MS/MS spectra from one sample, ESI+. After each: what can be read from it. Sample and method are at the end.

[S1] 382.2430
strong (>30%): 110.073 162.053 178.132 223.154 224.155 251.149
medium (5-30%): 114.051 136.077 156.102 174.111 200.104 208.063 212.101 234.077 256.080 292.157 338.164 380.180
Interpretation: Low-mass fragments fit 156.102 C8H14NO2+. RT = 1.9 min

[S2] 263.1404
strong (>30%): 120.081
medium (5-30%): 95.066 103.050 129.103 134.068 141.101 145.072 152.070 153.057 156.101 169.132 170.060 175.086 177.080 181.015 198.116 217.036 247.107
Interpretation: Low-mass fragments fit 152.070 C8H10NO2+, 129.103 C6H13N2O+, 120.081 C8H10N+, 103.050 C3H7N2O2+. Possible markers: 120.081 (phenylalanine immonium). RT = 2.0 min

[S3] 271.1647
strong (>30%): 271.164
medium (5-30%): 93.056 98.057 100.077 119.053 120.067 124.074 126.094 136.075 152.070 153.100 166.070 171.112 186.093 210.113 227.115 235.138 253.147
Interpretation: Ion formula probably C13H23N2O4+. This scan alone may not settle the call. RT = 1.6 min

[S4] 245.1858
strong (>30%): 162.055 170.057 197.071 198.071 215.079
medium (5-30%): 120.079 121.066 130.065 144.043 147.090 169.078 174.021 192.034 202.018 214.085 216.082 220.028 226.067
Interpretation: No annotation. RT = 1.8 min

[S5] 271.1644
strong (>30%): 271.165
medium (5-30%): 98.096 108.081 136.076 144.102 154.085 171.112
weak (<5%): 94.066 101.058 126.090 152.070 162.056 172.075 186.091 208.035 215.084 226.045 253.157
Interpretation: Ion formula probably C13H23N2O4+. RT = 1.8 min

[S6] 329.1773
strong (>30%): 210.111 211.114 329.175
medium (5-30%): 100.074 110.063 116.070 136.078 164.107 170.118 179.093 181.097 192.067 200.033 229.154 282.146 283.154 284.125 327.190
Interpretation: Low-mass fragments fit 116.070 C5H10NO2+. RT = 1.5 min

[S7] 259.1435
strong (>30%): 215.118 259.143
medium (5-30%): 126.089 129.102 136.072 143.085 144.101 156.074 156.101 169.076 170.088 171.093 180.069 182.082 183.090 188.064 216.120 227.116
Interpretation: Ion formula probably C15H19N2O2+. RT = 1.6 min

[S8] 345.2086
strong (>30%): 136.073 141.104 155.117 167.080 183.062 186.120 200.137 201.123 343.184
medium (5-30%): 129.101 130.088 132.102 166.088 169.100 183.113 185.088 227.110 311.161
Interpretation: Low-mass fragments fit 132.102 C6H14NO2+. RT = 2.1 min

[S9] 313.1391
strong (>30%): 162.091 [C10H12NO+] 192.102 [C11H14NO2+] 208.095 218.081 [C12H12NO3+ loss of C2H9NO3] 236.089 260.090
medium (5-30%): 101.060 [C5H9O2+] 120.081 [C8H10N+] 134.023 [C7H4NO2+] 164.103 180.101 [C10H14NO2+] 190.084 196.097 [C10H14NO3+] 207.115 209.094 234.112 [C13H16NO3+ loss of CH5NO3] 250.106 [C13H16NO4+ loss of CH5NO2] 278.102 [C14H16NO5+ loss of H2O + NH3]
Interpretation: Ion formula probably C14H21N2O6+. This scan alone may not settle the call. RT = 1.7 min

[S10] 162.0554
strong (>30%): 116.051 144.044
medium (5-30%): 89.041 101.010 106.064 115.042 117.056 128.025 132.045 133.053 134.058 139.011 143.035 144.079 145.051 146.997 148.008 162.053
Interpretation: Mass differences fit CH2O2 to 116.051. Low-mass fragments fit 106.064 C7H8N+. RT = 1.9 min

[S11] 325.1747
strong (>30%): 207.112 [C11H15N2O2+] 325.175 [precursor]
medium (5-30%): 101.060 [C5H9O2+] 110.070 125.073 135.094 137.068 180.102 [C10H14NO2+] 189.105 208.115 210.111 225.072 225.124 [C11H17N2O3+] 236.092 [C12H14NO4+ loss of C4H11NO] 278.134 287.145 306.168 323.162
Interpretation: Ion formula probably C16H25N2O5+. RT = 1.7 min

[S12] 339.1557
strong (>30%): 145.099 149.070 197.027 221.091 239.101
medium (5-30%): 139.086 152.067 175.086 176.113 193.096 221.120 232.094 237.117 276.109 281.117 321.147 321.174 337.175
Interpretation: Ion formula probably C16H23N2O6+. This scan alone may not settle the call. RT = 1.7 min

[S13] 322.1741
strong (>30%): 207.112 [C11H15N2O2+]
medium (5-30%): 101.060 [C5H9O2+] 107.062 161.107 [C10H13N2+] 162.110 189.102 [C11H13N2O+] 225.122 [C11H17N2O3+ loss of C5H7NO] 304.164
weak (<5%): 108.043 144.080 146.093 160.099 163.087 225.158 303.135 320.144 320.195 322.177 [precursor]
Interpretation: Ion formula probably C16H24N3O4+. This scan alone may not settle the call. RT = 2.0 min

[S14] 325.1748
strong (>30%): 207.112 [C11H15N2O2+] 325.174
medium (5-30%): 107.060 [C6H7N2+] 189.102 [C11H13N2O+] 208.114 225.123 [C11H17N2O3+]
weak (<5%): 101.061 108.045 144.080 161.108 163.086 181.099 226.127
Interpretation: Ion formula probably C16H25N2O5+. This scan alone may not settle the call. RT = 1.8 min

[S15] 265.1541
strong (>30%): 120.081 [C8H10N+] 180.101 [C10H14NO2+ loss of C4H7NO]
medium (5-30%): 98.988 103.055 116.066 121.085 148.076 [C9H10NO+] 150.055 [C8H8NO2+] 164.070 [C9H10NO2+] 165.102 [C9H13N2O+] 181.101 221.127 265.155 [precursor]
weak (<5%): 118.065 [C8H8N+] 129.069 [C10H9+] 146.062 153.062 222.132
Interpretation: Likely formula C14H20N2O3 ([M+H]+, ion C14H21N2O3+). Class: Carboxylic acids and derivatives. RT = 1.6 min

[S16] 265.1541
strong (>30%): 103.055 [C8H7+] 120.081 [C8H10N+]
medium (5-30%): 121.085 148.076 [C9H10NO+] 180.102 [C10H14NO2+ loss of C4H7NO]
weak (<5%): 96.042 98.985 110.073 142.033 166.086 175.094 181.103 204.065 218.085 221.127 265.152 [precursor]
Interpretation: Likely formula C14H20N2O3 ([M+H]+, ion C14H21N2O3+). This scan alone may not settle the call. RT = 1.7 min

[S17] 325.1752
strong (>30%): 207.113 [C11H15N2O2+] 325.175 [precursor]
medium (5-30%): 107.062 189.102 [C11H13N2O+] 208.116 225.120
weak (<5%): 101.059 [C5H9O2+] 108.045 110.063 120.083 144.079 146.061 147.091 190.103 227.126 323.160
Interpretation: Ion formula probably C16H25N2O5+. This scan alone may not settle the call. RT = 1.8 min

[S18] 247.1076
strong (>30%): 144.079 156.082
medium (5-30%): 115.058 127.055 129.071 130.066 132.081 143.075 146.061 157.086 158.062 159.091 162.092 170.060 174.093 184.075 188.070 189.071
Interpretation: Low-mass fragments fit 132.081 C9H10N+. RT = 1.6 min

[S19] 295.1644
strong (>30%): 136.075 [C8H10NO+]
medium (5-30%): 91.056 119.050 [C8H7O+] 120.080 [C8H10N+] 129.101 137.079 154.100 175.084 177.104 179.080 [C9H11N2O2+] 195.112 [C10H15N2O2+] 219.112 [C12H15N2O2+ loss of C3H8O2] 237.124 238.120 260.099 278.105 279.137 293.149
Interpretation: Tentatively H-Tyr-Ile-OH, CCC(C)C(NC(=O)C(N)Cc1ccc(O)cc1)C(=O)O or a related isomer (C15H22N2O4, [M+H]+). Class: Carboxylic acids and derivatives. RT = 1.6 min

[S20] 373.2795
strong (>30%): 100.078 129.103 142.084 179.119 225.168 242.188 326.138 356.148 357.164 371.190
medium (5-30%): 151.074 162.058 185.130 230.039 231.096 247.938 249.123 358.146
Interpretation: Unknown. RT = 1.9 min

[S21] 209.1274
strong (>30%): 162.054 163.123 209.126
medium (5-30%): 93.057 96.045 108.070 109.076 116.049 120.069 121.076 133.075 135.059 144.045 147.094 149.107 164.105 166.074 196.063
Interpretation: Mass differences fit CH2O2 to 163.123, C2H4O2 to 149.107. Low-mass fragments fit 163.123 C10H15N2+, 149.107 C9H13N2+, 121.076 C7H9N2+, 109.076 C6H9N2+, 96.045 C5H6NO+. Tentative formulas, best first: C11H17N2O2+ 0.35. RT = 1.7 min

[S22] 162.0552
strong (>30%): 116.050 [C8H6N+ loss of CH2O2] 117.052 144.043 [C9H6NO+ loss of H2O] 162.054 [precursor]
medium (5-30%): 89.039 [C7H5+ loss of C2H3NO2] 98.016 107.050 [C7H7O+ loss of C2HNO] 116.026 117.032 [C8H5O+ loss of CH3NO] 133.051 134.060 [C8H8NO+ loss of CO] 135.065 143.069 144.082 145.049 147.002 148.006 151.030
Interpretation: Likely formula C9H7NO2 ([M+H]+, ion C9H8NO2+). This scan alone may not settle the call. RT = 1.9 min.
Chance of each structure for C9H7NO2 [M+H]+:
  2,8-Quinolinediol, O=c1ccc2cccc(O)c2[nH]1, p=0.20
  quinoline-2,6-diol, Oc1ccc2nc(O)ccc2c1, p=0.03
  other, p=0.77

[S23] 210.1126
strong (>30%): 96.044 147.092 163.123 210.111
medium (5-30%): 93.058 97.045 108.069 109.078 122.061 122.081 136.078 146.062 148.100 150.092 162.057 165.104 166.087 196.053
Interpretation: The ion is C11H16NO3+. This scan alone may not settle the call. RT = 1.6 min

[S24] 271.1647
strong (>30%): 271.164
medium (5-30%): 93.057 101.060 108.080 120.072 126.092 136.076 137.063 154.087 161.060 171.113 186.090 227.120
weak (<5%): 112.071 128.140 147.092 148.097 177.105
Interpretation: Ion formula probably C13H23N2O4+. This scan alone may not settle the call. RT = 1.6 min

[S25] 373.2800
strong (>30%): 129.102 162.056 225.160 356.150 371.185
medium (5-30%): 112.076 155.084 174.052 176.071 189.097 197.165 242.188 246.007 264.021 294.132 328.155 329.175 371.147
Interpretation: Low-mass fragments fit 129.102 C6H13N2O+, 112.076 C6H10NO+. RT = 1.9 min

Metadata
Source: Homo sapiens
Instrument: maXis
Run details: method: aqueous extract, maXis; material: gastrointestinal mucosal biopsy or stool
Title: Human dataset
Keywords: Human, Gastrointestinal tract
Accession: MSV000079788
